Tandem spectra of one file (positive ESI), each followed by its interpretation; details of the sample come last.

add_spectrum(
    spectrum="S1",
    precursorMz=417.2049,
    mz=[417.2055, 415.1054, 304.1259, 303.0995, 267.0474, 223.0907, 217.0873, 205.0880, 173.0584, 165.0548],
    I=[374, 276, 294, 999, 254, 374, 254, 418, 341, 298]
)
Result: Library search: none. No formula scored well. Eluted at 193 s.

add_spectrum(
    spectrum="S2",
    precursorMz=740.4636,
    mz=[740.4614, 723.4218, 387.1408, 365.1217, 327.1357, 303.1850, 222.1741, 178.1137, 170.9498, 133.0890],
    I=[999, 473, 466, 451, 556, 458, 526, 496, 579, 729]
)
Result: Ion formula probably C32H70NO17+. This scan alone may not settle the call. Some main peaks are unassigned, so the spectrum may be mixed. Eluted at 194 s.

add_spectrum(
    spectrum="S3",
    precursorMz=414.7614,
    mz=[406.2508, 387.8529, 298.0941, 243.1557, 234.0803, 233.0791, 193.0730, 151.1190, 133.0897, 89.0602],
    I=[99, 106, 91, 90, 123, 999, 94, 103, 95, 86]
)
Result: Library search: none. No formula scored well. Small ions: 89.0602 C4H9O2+. Eluted at 200 s.

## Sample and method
Species: Homo sapiens
Acquired on: maXis
Method: C18 positive ESI, maXis Q-TOF
Material: skin swab, Armpit
Treatment: common beauty products applied
Clinical group: healthy
Time: week 4
Study: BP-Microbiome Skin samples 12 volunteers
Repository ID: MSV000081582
